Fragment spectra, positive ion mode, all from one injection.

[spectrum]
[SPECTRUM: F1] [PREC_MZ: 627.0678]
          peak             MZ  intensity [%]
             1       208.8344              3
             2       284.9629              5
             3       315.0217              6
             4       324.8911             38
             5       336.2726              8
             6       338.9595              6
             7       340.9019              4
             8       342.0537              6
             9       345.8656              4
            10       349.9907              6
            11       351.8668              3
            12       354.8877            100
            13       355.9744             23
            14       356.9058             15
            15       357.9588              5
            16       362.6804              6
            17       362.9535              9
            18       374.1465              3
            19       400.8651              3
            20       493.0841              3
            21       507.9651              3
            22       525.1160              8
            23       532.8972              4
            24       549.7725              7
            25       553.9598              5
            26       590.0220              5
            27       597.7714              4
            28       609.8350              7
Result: Reads as inorganic or metal-containing ion. tR 209 s.

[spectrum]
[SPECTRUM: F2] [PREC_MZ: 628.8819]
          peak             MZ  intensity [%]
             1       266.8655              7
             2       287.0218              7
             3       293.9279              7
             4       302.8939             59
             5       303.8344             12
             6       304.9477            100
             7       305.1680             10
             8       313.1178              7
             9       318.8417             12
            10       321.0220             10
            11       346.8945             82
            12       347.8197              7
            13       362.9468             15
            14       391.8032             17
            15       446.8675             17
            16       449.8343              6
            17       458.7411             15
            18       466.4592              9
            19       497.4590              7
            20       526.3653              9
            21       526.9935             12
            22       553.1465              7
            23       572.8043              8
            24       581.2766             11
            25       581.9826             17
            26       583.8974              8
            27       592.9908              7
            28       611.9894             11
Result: Reads as inorganic or metal-containing ion. tR 164 s.

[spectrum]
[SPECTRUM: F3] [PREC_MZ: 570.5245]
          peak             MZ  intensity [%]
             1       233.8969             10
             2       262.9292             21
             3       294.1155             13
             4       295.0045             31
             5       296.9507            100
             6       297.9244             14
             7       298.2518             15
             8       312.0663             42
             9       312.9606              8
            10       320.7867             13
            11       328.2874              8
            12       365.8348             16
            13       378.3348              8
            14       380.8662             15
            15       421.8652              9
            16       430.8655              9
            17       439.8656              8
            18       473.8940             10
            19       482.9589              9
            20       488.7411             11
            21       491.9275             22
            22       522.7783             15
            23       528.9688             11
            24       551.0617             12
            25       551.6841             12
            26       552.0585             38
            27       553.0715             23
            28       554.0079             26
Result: Reads as inorganic or metal-containing ion. tR 243 s.

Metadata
Species: Fungi
Mass spectrometer: amaZon X
Preparation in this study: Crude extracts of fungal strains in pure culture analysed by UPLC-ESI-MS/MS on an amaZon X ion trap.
Setting: root endosphere isolate
Method: UPLC-ESI-MS/MS, amaZon X
Material: crude extract of pure fungal culture
Dataset: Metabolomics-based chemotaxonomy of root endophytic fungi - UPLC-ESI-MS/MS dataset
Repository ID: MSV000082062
